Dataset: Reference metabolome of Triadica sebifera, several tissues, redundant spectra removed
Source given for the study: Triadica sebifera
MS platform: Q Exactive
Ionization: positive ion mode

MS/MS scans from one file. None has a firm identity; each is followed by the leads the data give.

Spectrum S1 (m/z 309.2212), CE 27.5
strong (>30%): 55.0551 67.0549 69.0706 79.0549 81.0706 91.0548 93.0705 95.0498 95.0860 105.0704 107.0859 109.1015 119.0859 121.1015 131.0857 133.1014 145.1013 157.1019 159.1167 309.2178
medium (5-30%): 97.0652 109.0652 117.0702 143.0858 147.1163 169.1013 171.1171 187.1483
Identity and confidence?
Fragments with one fitting formula: 171.1171 C13H15+, 169.1013 C13H13+, 159.1167 C12H15+, 145.1013 C11H13+, 143.0858 C11H11+, 133.1014 C10H13+, 131.0857 C10H11+, 121.1015 C9H13+, 119.0859 C9H11+, 117.0702 C9H9+, 109.1015 C8H13+, 109.0652 C7H9O+, 107.0859 C8H11+, 105.0704 C8H9+, 97.0652 C6H9O+, 95.0860 C7H11+, 95.0498 C6H7O+, 91.0548 C7H7+.

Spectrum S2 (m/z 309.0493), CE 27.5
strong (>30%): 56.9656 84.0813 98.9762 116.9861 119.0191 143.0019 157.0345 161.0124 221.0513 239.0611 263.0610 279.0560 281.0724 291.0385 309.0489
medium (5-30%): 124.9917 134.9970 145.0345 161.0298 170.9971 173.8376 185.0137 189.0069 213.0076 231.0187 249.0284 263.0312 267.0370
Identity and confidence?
Losses from the precursor: H2O to 291.0385, C2H4O2 to 249.0284. Fragments with one fitting formula: 84.0813 C5H10N+.

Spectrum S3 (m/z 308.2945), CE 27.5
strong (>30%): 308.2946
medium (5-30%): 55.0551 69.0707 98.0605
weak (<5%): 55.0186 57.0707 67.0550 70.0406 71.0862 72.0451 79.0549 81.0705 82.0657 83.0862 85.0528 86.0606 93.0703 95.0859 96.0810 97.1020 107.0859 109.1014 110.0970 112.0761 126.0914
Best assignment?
Likely formula C20H37NO ([M+H]+, ion C20H38NO+). Estimated probability 0.74.
Assigned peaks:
55.0186: C3H3O+
55.0551: C4H7+
57.0707: C4H9+
67.0550: C5H7+
69.0707: C5H9+
71.0862: C5H11+
79.0549: C6H7+
81.0705: C6H9+
83.0862: C6H11+
86.0606: C4H8NO+
93.0703: C7H9+
95.0859: C7H11+
96.0810: C6H10N+
97.1020: C7H13+
98.0605: C5H8NO+
109.1014: C8H13+
112.0761: C6H10NO+
308.2946: C20H38NO+ (precursor)
Structure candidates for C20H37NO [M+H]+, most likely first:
2-[(E)-heptadec-9-enyl]-4,5-dihydro-1,3-oxazole, CCCCCCCC=CCCCCCCCCC1=NCCO1 26%
none of these 74%

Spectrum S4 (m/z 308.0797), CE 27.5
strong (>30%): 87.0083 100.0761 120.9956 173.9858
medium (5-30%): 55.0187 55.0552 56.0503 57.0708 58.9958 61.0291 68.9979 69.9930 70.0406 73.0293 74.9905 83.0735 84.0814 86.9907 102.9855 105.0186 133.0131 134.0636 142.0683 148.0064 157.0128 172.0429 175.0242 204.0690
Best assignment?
Formula candidates: C11H18NO7S+, score 0.63. If right, neutral C11H17NO7S, [M+H]+. Assuming C11H18NO7S+: main product ions: 204.0690 C8H14NO3S+, 175.0242 C6H7O6+, 173.9858 C5H4NO4S+, 172.0429 C7H10NO2S+, 157.0128 C6H5O5+, 148.0064 C4H6NO3S+, 142.0683 C7H12NS+, 134.0636 C5H12NOS+, 133.0131 C4H5O5+, 120.9956 C3H5O3S+, 105.0186 C3H5O4+, 102.9855 C3H3O2S+, 100.0761 C5H10NO+, 87.0083 C3H3O3+, 86.9907 C3H3OS+, 84.0814 C5H10N+, 74.9905 C2H3OS+, 73.0293 C3H5O2+, 69.9930 C2NO2+, 68.9979 C3HO2+, 61.0291 C2H5O2+, 58.9958 C2H3S+, 57.0708 C4H9+, 56.0503 C3H6N+, 55.0552 C4H7+, 55.0187 C3H3O+.

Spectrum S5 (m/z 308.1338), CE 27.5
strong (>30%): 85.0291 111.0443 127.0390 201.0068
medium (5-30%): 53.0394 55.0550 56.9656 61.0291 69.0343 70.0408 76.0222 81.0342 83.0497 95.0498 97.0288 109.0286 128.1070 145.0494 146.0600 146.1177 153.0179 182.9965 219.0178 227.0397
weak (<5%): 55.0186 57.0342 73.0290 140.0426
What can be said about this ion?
Ion formula probably C12H22NO8+. Estimated probability 0.85.
Assigned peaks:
53.0394: C4H5+
55.0550: C4H7+
57.0342: C3H5O+
61.0291: C2H5O2+
69.0343: C4H5O+
81.0342: C5H5O+
83.0497: C5H7O+
85.0291: C4H5O2+
95.0498: C6H7O+
97.0288: C5H5O2+
109.0286: C6H5O2+
111.0443: C6H7O2+
127.0390: C6H7O3+
145.0494: C6H9O4+
153.0179: C7H5O4+
Structure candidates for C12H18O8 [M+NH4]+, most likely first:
Osmundalin, CC1OC(=O)C=CC1OC1OC(CO)C(O)C(O)C1O 15%
CC(OC1OC(CO)C(O)C(O)C1O)C1C=CC(=O)O1 8%
none of these 77%

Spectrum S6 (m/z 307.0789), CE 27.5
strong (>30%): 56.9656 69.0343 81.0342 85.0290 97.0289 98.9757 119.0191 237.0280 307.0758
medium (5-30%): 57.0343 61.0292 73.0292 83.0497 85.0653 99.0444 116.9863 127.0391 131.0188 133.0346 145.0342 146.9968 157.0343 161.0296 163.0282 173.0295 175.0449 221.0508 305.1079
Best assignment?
Fragments with one fitting formula: 127.0391 C6H7O3+, 99.0444 C5H7O2+, 97.0289 C5H5O2+, 85.0653 C5H9O+, 85.0290 C4H5O2+.

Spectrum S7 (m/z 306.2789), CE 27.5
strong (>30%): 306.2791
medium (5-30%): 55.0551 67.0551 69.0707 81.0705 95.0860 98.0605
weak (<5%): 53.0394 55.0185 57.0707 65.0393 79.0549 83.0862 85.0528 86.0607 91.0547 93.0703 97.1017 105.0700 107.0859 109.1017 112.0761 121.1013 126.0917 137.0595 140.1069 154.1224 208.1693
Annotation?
Likely formula C20H35NO ([M+H]+, ion C20H36NO+). Estimated probability 0.73.
Assigned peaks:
55.0185: C3H3O+
55.0551: C4H7+
57.0707: C4H9+
67.0551: C5H7+
69.0707: C5H9+
79.0549: C6H7+
81.0705: C6H9+
83.0862: C6H11+
86.0607: C4H8NO+
91.0547: C7H7+
93.0703: C7H9+
95.0860: C7H11+
97.1017: C7H13+
98.0605: C5H8NO+
107.0859: C8H11+
109.1017: C8H13+
112.0761: C6H10NO+
121.1013: C9H13+
140.1069: C8H14NO+
154.1224: C9H16NO+
208.1693: C13H22NO+ (loss of C7H14)
306.2791: C20H36NO+ (precursor)
Structure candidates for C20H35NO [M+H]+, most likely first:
2-[(8Z,11Z)-heptadeca-8,11-dienyl]-4,5-dihydro-1,3-oxazole, CCCCCC=CCC=CCCCCCCCC1=NCCO1 49%
none of these 51%

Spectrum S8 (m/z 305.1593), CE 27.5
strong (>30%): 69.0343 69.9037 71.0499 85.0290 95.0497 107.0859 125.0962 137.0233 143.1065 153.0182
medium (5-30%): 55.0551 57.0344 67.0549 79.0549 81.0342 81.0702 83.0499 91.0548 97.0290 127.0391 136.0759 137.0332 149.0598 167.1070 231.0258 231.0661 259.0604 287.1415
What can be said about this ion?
Ion formula probably C14H25O7+. Estimated probability 0.87.
Assigned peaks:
55.0551: C4H7+
57.0344: C3H5O+
67.0549: C5H7+
69.0343: C4H5O+
71.0499: C4H7O+
79.0549: C6H7+
81.0342: C5H5O+
81.0702: C6H9+
83.0499: C5H7O+
85.0290: C4H5O2+
91.0548: C7H7+
95.0497: C6H7O+
97.0290: C5H5O2+
107.0859: C8H11+
125.0962: C8H13O+
127.0391: C6H7O3+
137.0233: C7H5O3+
143.1065: C8H15O2+
149.0598: C9H9O2+
153.0182: C7H5O4+
167.1070: C10H15O2+

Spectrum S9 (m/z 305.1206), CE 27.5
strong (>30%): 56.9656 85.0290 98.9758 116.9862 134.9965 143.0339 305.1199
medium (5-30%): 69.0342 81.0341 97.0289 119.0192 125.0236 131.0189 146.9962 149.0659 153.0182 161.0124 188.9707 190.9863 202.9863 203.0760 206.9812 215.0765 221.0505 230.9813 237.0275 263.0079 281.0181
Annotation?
Reads as calcium adduct ion (CaC11H25N2O3S+). Estimated probability 0.52.

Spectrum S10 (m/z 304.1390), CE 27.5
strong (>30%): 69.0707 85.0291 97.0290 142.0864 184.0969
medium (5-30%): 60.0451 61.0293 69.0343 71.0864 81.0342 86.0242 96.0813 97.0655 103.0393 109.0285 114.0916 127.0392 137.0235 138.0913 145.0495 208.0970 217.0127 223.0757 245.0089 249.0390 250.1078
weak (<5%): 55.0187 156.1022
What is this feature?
Likely formula C13H21NO7 ([M+H]+, ion C13H22NO7+). Estimated probability 0.81.
Assigned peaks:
60.0451: C2H6NO+
61.0293: C2H5O2+
69.0343: C4H5O+
69.0707: C5H9+
71.0864: C5H11+
81.0342: C5H5O+
85.0291: C4H5O2+
86.0242: C3H4NO2+
96.0813: C6H10N+
97.0290: C5H5O2+
97.0655: C6H9O+
103.0393: C4H7O3+
109.0285: C6H5O2+
114.0916: C6H12NO+
127.0392: C6H7O3+
137.0235: C7H5O3+
138.0913: C8H12NO+
142.0864: C7H12NO2+
145.0495: C6H9O4+
156.1022: C8H14NO2+
184.0969: C9H14NO3+
208.0970: C11H14NO3+ (loss of C2H8O4)
250.1078: C13H16NO4+ (loss of 3 H2O)

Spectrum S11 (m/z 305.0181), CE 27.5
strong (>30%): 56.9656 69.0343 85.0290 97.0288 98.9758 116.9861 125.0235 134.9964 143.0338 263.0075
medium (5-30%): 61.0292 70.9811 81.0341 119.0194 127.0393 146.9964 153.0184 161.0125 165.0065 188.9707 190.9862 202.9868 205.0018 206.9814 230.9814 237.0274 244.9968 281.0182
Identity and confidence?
Losses from the precursor: C2H2O to 263.0075, C2H4O2 to 244.9968. Fragments with one fitting formula: 143.0338 C6H7O4+, 127.0393 C6H7O3+, 125.0235 C6H5O3+, 97.0288 C5H5O2+, 85.0290 C4H5O2+.

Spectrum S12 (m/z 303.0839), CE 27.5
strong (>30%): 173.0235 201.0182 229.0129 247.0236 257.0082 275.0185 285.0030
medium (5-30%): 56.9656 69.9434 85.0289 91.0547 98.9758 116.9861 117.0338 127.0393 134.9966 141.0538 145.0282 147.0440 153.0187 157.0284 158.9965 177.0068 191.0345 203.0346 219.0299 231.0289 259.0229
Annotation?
Reads as metal adduct ion. Estimated probability 0.59.

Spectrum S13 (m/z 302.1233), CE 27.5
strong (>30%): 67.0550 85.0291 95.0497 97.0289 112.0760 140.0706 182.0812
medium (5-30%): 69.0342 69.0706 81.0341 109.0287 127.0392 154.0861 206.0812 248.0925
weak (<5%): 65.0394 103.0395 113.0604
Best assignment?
Likely formula C13H19NO7 ([M+H]+, ion C13H20NO7+). Estimated probability 0.86.
Assigned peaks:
67.0550: C5H7+
69.0342: C4H5O+
69.0706: C5H9+
81.0341: C5H5O+
85.0291: C4H5O2+
95.0497: C6H7O+
97.0289: C5H5O2+
109.0287: C6H5O2+
112.0760: C6H10NO+
113.0604: C6H9O2+
127.0392: C6H7O3+
140.0706: C7H10NO2+
154.0861: C8H12NO2+
182.0812: C9H12NO3+
206.0812: C11H12NO3+ (loss of C2H8O4)
248.0925: C13H14NO4+ (loss of 3 H2O)
Structure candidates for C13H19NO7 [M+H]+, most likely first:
CCC1=C(C)C(=O)N(C2OC(CO)C(O)C(O)C2O)C1=O 39%
none of these 61%

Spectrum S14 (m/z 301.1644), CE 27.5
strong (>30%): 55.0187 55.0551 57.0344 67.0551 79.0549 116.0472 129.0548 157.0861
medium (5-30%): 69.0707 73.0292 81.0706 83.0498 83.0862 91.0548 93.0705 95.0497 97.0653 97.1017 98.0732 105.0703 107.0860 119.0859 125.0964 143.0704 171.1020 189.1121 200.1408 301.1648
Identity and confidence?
Likely formula C15H24O6 ([M+H]+, ion C15H25O6+). Estimated probability 0.83.
Assigned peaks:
55.0187: C3H3O+
55.0551: C4H7+
57.0344: C3H5O+
67.0551: C5H7+
69.0707: C5H9+
73.0292: C3H5O2+
79.0549: C6H7+
81.0706: C6H9+
83.0498: C5H7O+
83.0862: C6H11+
91.0548: C7H7+
93.0705: C7H9+
95.0497: C6H7O+
97.0653: C6H9O+
97.1017: C7H13+
105.0703: C8H9+
107.0860: C8H11+
119.0859: C9H11+
125.0964: C8H13O+
129.0548: C6H9O3+
143.0704: C7H11O3+
157.0861: C8H13O3+
171.1020: C9H15O3+
189.1121: C9H17O4+
301.1648: C15H25O6+ (precursor)
Structure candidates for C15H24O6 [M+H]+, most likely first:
bis(oxiran-2-ylmethyl) nonanedioate, O=C(CCCCCCCC(=O)OCC1CO1)OCC1CO1 49%
2-[[2,3-bis(oxiran-2-ylmethoxy)cyclohexyl]oxymethyl]oxirane, C1CC(OCC2CO2)C(OCC2CO2)C(OCC2CO2)C1 5%
none of these 46%

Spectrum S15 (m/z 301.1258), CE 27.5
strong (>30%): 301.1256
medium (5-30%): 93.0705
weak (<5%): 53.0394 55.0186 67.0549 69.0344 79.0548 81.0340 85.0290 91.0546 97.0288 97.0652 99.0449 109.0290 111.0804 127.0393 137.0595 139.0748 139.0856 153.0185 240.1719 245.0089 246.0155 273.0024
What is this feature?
Formula candidates: C18H21O2S+, score 0.29; C12H22NaO7+, score 0.14. Fragments with one fitting formula: 111.0804 C7H11O+, 109.0290 C6H5O2+, 97.0652 C6H9O+, 97.0288 C5H5O2+, 93.0705 C7H9+, 91.0546 C7H7+, 85.0290 C4H5O2+, 81.0340 C5H5O+, 79.0548 C6H7+.

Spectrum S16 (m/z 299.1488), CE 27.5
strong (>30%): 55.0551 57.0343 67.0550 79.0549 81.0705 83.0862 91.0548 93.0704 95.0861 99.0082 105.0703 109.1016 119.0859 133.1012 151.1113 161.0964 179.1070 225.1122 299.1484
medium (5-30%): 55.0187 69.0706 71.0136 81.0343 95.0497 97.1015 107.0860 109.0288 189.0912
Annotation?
Likely formula C15H22O6 ([M+H]+, ion C15H23O6+). Estimated probability 0.79.
Assigned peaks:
55.0187: C3H3O+
55.0551: C4H7+
57.0343: C3H5O+
67.0550: C5H7+
69.0706: C5H9+
71.0136: C3H3O2+
79.0549: C6H7+
81.0343: C5H5O+
81.0705: C6H9+
83.0862: C6H11+
91.0548: C7H7+
93.0704: C7H9+
95.0497: C6H7O+
95.0861: C7H11+
97.1015: C7H13+
99.0082: C4H3O3+
105.0703: C8H9+
107.0860: C8H11+
109.0288: C6H5O2+
109.1016: C8H13+
119.0859: C9H11+
133.1012: C10H13+
151.1113: C10H15O+
161.0964: C11H13O+
179.1070: C11H15O2+
189.0912: C12H13O2+
225.1122: C12H17O4+ (loss of C3H6O2)
299.1484: C15H23O6+ (precursor)

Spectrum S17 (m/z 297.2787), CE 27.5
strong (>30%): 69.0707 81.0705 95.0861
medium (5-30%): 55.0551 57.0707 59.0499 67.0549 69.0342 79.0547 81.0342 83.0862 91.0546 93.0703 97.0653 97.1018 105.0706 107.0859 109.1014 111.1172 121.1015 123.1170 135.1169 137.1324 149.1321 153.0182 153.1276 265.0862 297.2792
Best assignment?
Likely formula C19H36O2 ([M+H]+, ion C19H37O2+). Estimated probability 0.72.
Assigned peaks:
55.0551: C4H7+
57.0707: C4H9+
59.0499: C3H7O+
67.0549: C5H7+
69.0342: C4H5O+
69.0707: C5H9+
79.0547: C6H7+
81.0342: C5H5O+
81.0705: C6H9+
83.0862: C6H11+
91.0546: C7H7+
93.0703: C7H9+
95.0861: C7H11+
97.0653: C6H9O+
97.1018: C7H13+
105.0706: C8H9+
107.0859: C8H11+
109.1014: C8H13+
111.1172: C8H15+
121.1015: C9H13+
123.1170: C9H15+
135.1169: C10H15+
137.1324: C10H17+
149.1321: C11H17+
153.1276: C10H17O+
297.2792: C19H37O2+ (precursor)

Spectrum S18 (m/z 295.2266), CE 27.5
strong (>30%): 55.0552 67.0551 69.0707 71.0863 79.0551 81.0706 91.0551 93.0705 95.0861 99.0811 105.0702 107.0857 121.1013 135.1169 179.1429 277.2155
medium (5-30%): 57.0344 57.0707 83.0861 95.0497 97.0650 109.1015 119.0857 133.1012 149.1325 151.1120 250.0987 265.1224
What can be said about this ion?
Tentatively the lipid FA 18:3;O (C18H30O3, [M+H]+). Estimated probability 0.53.
Assigned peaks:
55.0552: C4H7+
57.0344: C3H5O+
57.0707: C4H9+
67.0551: C5H7+
69.0707: C5H9+
71.0863: C5H11+
79.0551: C6H7+
81.0706: C6H9+
83.0861: C6H11+
91.0551: C7H7+
93.0705: C7H9+
95.0497: C6H7O+
95.0861: C7H11+
97.0650: C6H9O+
99.0811: C6H11O+
105.0702: C8H9+
107.0857: C8H11+
109.1015: C8H13+
119.0857: C9H11+
121.1013: C9H13+
133.1012: C10H13+
135.1169: C10H15+
149.1325: C11H17+
151.1120: C10H15O+
179.1429: C12H19O+
277.2155: C18H29O2+ (loss of H2O)

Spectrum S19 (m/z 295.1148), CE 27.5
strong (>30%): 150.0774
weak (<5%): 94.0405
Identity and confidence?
Ion formula probably C11H15N6O4+. Estimated probability 0.56.
Assigned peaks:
150.0774: C6H8N5+
Structure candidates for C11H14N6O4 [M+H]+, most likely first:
CNc1ncnc2c1ncn2C1OC(C(=O)O)C(N)C1O 17%
CC(O)C(NC(=O)N(C)c1ncnc2nc[nH]c12)C(=O)O 4%
none of these 79%
